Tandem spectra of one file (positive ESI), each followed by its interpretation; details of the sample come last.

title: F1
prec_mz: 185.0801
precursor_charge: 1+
(81.070,446) <C6H9+>
(95.086,236) <C7H11+ (loss of C2H2O4)>
(97.065,289) <C6H9O+ (loss of C3H4O3)>
(98.061,268)
(102.092,1000)
(109.065,486) <C7H9O+ (loss of C2H4O3)>
(121.065,275) <C8H9O+ (loss of CH2O2 + H2O)>
(123.081,254)
(125.060,427) <C7H9O2+ (loss of C2H4O2)>
(127.076,233) <C7H11O2+ (loss of C2H2O2)>
(139.075,226) <C8H11O2+ (loss of CH2O2)>
(141.091,534) <C8H13O2+ (loss of CO2)>
(153.055,240) <C8H9O3+ (loss of CH4O)>
(185.080,243) <C9H13O4+ precursor>
Ion C9H13O4+, likely [M+H]+ of C9H12O4; structure open. It comes off at 42 s.
Possible structures for C9H12O4 [M+H]+ (probability): Vanylglycol, COc1cc(C(O)CO)ccc1O: 0.16; something else: 0.84

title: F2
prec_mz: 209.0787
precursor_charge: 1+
(93.071,85) <C7H9+>
(95.050,94) <C6H7O+>
(99.044,90) <C5H7O2+>
(105.035,170)
(109.066,120)
(121.065,90) <C8H9O+ (loss of CH5NaO3)>
(123.081,93)
(149.060,469) <C9H9O2+ (loss of H5NaO2)>
(151.039,88)
(151.075,124) <C9H11O2+ (loss of H3NaO2)>
(167.070,863) <C9H11O3+ (loss of H3NaO)>
(187.031,159)
(205.041,90)
(209.078,1000) <C9H14NaO4+ precursor>
Best ion formula, uncertain: C9H14NaO4+. A better scan would help confirm this. It comes off at 50 s.

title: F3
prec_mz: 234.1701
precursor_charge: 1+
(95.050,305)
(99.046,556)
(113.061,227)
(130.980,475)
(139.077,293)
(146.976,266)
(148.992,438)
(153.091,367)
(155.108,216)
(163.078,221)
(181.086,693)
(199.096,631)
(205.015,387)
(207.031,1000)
Ion C11H24NO4+, likely [M+NH4]+ of C11H20O4; structure open. Some main peaks are unassigned, so the spectrum may be mixed. It comes off at 42 s.

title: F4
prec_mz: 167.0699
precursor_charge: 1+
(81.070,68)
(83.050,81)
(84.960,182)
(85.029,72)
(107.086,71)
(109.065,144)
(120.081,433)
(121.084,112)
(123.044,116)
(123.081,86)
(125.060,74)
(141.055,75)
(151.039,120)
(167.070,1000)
Precursor loses C2H2O to 125.060, C3H2O3 to 81.070. Fragments with one fitting formula: 141.055 C7H9O3+, 125.060 C7H9O2+, 123.044 C7H7O2+, 109.065 C7H9O+, 107.086 C8H11+, 85.029 C4H5O2+, 83.050 C5H7O+, 81.070 C6H9+. It comes off at 39 s.

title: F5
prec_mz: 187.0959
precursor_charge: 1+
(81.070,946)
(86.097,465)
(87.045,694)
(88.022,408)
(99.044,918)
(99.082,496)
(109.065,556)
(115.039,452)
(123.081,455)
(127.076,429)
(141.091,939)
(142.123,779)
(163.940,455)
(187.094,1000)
Precursor loses CH2O2 to 141.091, C2H4O2 to 127.076. Fragments with one fitting formula: 141.091 C8H13O2+, 127.076 C7H11O2+, 115.039 C5H7O3+, 109.065 C7H9O+, 99.044 C5H7O2+, 87.045 C4H7O2+, 81.070 C6H9+. It comes off at 38 s.

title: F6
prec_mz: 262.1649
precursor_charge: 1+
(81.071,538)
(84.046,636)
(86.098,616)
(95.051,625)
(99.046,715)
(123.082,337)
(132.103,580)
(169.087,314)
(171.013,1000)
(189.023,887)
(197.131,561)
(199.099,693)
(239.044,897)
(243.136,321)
Best ion formula, uncertain: C12H24NO5+. Another ion of the same compound would help confirm this. It comes off at 43 s.

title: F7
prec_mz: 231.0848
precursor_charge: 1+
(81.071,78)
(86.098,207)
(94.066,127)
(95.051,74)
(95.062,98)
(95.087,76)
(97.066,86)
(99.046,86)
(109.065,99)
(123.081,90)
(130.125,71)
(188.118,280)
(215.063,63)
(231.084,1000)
Fragments with one fitting formula: 109.065 C7H9O+, 94.066 C6H8N+. It comes off at 40 s.

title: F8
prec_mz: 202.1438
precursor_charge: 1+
(86.061,955) <C4H8NO+>
(87.045,442) <C4H7O2+>
(99.044,707) <C5H7O2+>
(101.060,240) <C5H9O2+>
(109.065,362) <C7H9O+ (loss of C3H11NO2)>
(111.044,280) <C6H7O2+ (loss of C4H13NO)>
(132.102,240) <C6H14NO2+ (loss of C4H6O)>
(141.093,329)
(156.138,554) <C9H18NO+ (loss of CH2O2)>
(167.070,259)
(169.086,269)
(184.100,298)
(184.136,1000)
(202.147,333)
Ion C10H20NO3+, likely [M+H]+ of C10H19NO3; structure open. It comes off at 45 s.

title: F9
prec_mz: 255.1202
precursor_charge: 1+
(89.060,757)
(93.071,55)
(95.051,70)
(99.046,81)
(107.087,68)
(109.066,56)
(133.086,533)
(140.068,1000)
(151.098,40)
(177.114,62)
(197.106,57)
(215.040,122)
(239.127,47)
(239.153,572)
Fragments with one fitting formula: 89.060 C4H9O2+. Commonly read as 89.060 (polyethylene glycol unit), though other structures fit. It comes off at 55 s.

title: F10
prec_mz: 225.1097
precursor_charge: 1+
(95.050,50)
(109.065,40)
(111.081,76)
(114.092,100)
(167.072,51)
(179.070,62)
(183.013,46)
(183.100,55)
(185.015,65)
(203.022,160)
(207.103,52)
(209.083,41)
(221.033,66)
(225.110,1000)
Ion C10H18NaO4+, likely [M+Na]+ of C10H18O4; structure open. It comes off at 58 s.

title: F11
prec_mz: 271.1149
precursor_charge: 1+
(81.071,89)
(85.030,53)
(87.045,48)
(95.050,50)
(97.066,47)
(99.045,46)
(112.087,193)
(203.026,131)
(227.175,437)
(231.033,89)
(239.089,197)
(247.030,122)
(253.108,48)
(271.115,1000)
Precursor loses CH4O to 239.089. Fragments with one fitting formula: 112.087 C5H10N3+. It comes off at 49 s.

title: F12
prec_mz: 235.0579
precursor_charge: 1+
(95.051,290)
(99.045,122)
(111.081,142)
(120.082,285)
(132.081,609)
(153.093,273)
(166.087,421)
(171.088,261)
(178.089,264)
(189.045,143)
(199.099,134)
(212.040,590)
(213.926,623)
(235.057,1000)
No confident match or formula. It comes off at 62 s.

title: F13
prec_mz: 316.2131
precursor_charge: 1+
(84.082,55)
(99.046,53)
(102.093,67)
(115.041,61)
(116.072,69)
(149.062,84)
(159.065,215) <C7H11O4+>
(176.092,215) <C7H14NO4+>
(200.106,88) <C13H14NO+>
(203.023,134)
(216.123,935) <C10H18NO4+>
(217.130,109)
(221.038,82)
(316.212,1000) <C16H30NO5+ precursor>
Best ion formula, uncertain: C16H30NO5+. A better scan would help confirm this. It comes off at 51 s.
Possible structures for C16H29NO5 [M+H]+ (probability): COC(=O)CCC(=O)OCCN1C(C)(C)CC(O)CC1(C)C: 0.23; something else: 0.77

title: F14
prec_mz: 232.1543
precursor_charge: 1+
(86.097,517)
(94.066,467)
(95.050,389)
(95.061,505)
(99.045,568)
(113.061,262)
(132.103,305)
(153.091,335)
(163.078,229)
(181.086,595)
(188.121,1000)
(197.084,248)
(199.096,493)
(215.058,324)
Best ion formula, uncertain: C11H22NO4+. Some main peaks are unassigned, so the spectrum may be mixed. It comes off at 44 s.

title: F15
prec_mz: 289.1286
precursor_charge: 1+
(111.044,100) <C6H7O2+>
(123.044,353) <C7H7O2+>
(135.044,374) <C8H7O2+>
(139.039,567) <C7H7O3+>
(147.046,69)
(151.041,124)
(163.041,83)
(171.104,109) <C12H13N+•>
(176.118,177) <C10H14N3+>
(212.074,113)
(230.081,579) <C13H12NO3+ (loss of CH5N3)>
(231.088,76) <C11H11N4O2+ (loss of C3H6O)>
(245.044,302)
(289.129,1000) <C14H17N4O3+ precursor>
Ion C14H17N4O3+, likely [M+H]+ of C14H16N4O3; structure open. It comes off at 48 s.

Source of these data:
Source given for the study: Homo sapiens
Acquired on: Q Exactive
Preparation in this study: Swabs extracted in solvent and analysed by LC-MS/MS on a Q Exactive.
Area: passenger
Material: car surface swab
Study: MS Group 3 through 3
MassIVE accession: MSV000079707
